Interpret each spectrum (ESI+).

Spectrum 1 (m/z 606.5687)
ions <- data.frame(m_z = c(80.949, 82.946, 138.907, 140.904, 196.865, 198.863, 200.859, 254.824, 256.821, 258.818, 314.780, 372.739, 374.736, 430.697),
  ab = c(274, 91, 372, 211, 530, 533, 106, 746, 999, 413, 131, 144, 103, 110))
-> Likely inorganic or metal-containing ion. Confidence 0.80. RT = 17 s

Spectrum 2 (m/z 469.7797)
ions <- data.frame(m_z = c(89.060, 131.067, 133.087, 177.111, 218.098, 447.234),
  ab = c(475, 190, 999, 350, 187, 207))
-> Fragments with one fitting formula: 133.087 C6H13O3+, 89.060 C4H9O2+. Often a marker: 133.087 (polyethylene glycol unit), 89.060 (polyethylene glycol unit); isomers are possible. RT = 260 s

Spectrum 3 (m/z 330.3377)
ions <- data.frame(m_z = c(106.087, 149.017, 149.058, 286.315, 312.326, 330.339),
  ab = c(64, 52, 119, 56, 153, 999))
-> Composition C20H44NO2+; not identified further. RT = 426 s

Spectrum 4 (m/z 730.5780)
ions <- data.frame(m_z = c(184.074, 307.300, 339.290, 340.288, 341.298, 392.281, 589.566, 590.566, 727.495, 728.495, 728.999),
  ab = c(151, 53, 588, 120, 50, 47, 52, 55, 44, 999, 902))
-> Best ion formula, uncertain: C41H81NO7P+. This scan alone may not settle the call. Much of the strong signal is not assigned to this ion. RT = 582 s

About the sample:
Source given for the study: food metagenome
Acquired on: maXis
Study design: Untargeted metabolomics of a plate of diverse complex foods from the Global FoodOmics project, extracted with ethanol. The runs cover many different foods with no controlled comparison, plus solvent blanks and a standard mix.
Preparation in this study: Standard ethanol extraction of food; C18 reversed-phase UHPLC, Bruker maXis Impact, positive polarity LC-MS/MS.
Extract: ethanol
Method: C18 RP-UHPLC, maXis Impact, positive LC-MS/MS
Title: GFOP - Food - Plate13 complex
Accession: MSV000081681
